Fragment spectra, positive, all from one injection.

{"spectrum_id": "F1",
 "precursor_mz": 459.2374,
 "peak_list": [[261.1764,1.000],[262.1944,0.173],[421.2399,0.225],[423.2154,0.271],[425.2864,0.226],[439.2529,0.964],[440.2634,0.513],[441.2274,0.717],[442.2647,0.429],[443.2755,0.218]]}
Tentative composition C26H35O7+. Some main peaks are unassigned, so the spectrum may be mixed. tR 598 s.

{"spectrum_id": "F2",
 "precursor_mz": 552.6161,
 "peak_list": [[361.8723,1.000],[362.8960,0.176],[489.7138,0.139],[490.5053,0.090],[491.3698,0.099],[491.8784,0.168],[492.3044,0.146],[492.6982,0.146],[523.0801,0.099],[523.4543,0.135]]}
Likely inorganic or metal-containing ion. tR 1111 s.

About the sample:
Species: Fungi
Acquired on: amaZon X
Preparation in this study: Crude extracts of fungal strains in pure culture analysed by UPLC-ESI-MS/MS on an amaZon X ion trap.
Run details: material: crude extract of pure fungal culture; method: UPLC-ESI-MS/MS, amaZon X; setting: root endosphere isolate
Data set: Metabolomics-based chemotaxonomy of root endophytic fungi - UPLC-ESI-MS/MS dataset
Tags: Endophytes, Fungi
